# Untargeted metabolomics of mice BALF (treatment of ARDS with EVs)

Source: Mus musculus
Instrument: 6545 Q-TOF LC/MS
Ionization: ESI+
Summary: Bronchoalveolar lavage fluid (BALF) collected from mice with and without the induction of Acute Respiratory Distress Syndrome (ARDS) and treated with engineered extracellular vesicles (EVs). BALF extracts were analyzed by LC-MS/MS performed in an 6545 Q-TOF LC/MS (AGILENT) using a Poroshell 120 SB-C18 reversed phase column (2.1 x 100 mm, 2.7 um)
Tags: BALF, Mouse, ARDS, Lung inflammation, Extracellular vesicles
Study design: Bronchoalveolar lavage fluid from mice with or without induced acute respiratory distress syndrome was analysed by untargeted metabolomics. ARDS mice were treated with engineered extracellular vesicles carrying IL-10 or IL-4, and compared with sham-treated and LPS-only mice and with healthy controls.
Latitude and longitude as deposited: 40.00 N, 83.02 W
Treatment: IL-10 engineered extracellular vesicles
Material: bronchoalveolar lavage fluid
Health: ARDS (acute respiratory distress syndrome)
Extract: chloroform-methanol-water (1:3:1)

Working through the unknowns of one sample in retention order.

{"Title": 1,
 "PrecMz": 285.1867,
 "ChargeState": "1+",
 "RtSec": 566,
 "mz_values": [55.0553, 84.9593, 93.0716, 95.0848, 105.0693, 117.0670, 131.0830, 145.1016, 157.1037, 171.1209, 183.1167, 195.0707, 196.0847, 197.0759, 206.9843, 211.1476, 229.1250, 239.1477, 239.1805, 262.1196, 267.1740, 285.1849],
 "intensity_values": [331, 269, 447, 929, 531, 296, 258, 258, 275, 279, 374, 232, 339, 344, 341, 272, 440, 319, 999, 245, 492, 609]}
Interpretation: The ion is C19H25O2+.

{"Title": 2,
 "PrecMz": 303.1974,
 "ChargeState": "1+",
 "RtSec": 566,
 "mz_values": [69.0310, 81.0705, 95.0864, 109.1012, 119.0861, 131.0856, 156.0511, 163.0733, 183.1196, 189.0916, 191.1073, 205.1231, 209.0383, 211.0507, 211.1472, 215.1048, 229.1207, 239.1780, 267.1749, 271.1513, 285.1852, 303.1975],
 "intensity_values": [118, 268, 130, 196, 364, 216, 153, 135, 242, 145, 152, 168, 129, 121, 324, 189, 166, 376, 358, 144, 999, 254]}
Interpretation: Ion C19H27O3+, likely [M+H]+ of C19H26O3; structure open.
Annotated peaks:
  m/z 303.1975 C19H27O3+ precursor
  m/z 285.1852 C19H25O2+ loss of H2O
  m/z 267.1749 C19H23O+ loss of 2 H2O
  m/z 211.1472 C16H19+ loss of C3H8O3
  m/z 205.1231 C13H17O2+ loss of C6H10O
  m/z 191.1073 C12H15O2+
  m/z 189.0916 C12H13O2+
  m/z 131.0856 C10H11+
  m/z 119.0861 C9H11+
  m/z 109.1012 C8H13+
  m/z 95.0864 C7H11+
  m/z 81.0705 C6H9+

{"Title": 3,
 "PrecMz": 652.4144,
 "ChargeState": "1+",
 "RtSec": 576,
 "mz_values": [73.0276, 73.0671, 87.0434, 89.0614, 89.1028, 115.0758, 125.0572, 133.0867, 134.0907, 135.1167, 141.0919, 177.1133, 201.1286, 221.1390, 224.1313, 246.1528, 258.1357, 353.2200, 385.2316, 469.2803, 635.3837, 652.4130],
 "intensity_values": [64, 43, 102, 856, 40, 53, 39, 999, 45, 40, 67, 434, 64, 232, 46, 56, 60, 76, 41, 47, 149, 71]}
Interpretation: Likely HO-PEG14-OH, OCCOCCOCCOCCOCCOCCOCCOCCOCCOCCOCCOCCOCCOCCO (C28H58O15, [M+NH4]+).
Annotated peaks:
  m/z 652.4130 C28H62NO15+ precursor
  m/z 635.3837 C28H59O15+ loss of NH3
  m/z 353.2200 C16H33O8+
  m/z 258.1357 C12H20NO5+
  m/z 221.1390 C10H21O5+
  m/z 201.1286 C14H17O+
  m/z 177.1133 C8H17O4+
  m/z 141.0919 C8H13O2+
  m/z 135.1167 C10H15+
  m/z 133.0867 C6H13O3+
  m/z 115.0758 C6H11O2+
  m/z 87.0434 C4H7O2+
  m/z 73.0276 C3H5O2+
Possible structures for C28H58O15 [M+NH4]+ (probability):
  HO-PEG14-OH, OCCOCCOCCOCCOCCOCCOCCOCCOCCOCCOCCOCCOCCOCCO, p=82%
  other, p=18%

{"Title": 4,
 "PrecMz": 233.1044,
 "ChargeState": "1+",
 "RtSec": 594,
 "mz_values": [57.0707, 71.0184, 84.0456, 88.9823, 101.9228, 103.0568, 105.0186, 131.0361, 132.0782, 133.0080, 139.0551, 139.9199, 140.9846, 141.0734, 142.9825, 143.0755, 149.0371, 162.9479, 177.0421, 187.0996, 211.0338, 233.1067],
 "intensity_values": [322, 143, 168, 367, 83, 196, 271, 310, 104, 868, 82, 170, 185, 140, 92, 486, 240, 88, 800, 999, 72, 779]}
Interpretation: Mass differences fit CH2O2 to 187.0996, C4H8 to 177.0421, C6H8O6 to 57.0707.

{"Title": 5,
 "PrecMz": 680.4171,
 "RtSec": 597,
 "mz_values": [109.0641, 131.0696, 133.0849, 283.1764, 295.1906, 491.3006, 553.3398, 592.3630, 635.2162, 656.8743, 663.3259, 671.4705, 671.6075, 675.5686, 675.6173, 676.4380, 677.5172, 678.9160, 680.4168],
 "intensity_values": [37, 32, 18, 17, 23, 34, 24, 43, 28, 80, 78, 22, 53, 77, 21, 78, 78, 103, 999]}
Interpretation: Best ion formula, uncertain: C30H63O16+. What was isolated is the M+1 isotope of that ion.

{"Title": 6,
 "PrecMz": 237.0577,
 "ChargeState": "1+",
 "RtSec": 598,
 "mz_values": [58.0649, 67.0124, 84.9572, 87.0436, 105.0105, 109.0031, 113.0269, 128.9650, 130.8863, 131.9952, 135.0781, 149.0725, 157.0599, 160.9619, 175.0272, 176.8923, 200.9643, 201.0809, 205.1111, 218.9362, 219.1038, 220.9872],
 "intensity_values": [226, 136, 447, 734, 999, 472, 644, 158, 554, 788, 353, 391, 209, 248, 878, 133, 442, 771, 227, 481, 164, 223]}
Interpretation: Mass differences fit HCl to 201.0809.

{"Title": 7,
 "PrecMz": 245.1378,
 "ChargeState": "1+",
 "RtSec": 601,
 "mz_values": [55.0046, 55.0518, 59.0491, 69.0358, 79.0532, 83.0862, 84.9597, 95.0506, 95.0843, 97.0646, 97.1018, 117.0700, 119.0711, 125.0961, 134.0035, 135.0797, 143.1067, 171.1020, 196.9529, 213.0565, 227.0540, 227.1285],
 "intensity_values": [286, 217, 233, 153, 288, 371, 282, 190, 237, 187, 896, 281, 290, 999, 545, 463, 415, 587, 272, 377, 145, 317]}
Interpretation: Ranked ion formulas (unconfirmed): C12H21O5+ (68% of fragment height). Top candidate: [M+H]+ of C12H20O5. Under C12H21O5+: assigned ions: 227.1285 C12H19O4+, 171.1020 C9H15O3+, 143.1067 C8H15O2+, 135.0797 C9H11O+, 125.0961 C8H13O+, 119.0711 C5H11O3+, 117.0700 C9H9+, 97.1018 C7H13+, 97.0646 C6H9O+, 95.0506 C6H7O+, 83.0862 C6H11+, 79.0532 C6H7+, 59.0491 C3H7O+.

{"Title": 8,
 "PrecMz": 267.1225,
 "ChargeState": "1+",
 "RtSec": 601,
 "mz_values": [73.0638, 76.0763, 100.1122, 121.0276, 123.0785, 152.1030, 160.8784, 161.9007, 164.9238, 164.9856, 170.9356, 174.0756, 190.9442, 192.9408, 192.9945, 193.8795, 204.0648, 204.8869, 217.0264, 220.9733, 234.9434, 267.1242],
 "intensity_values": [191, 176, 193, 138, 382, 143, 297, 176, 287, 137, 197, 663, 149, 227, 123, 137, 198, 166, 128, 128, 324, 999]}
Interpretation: Unknown.
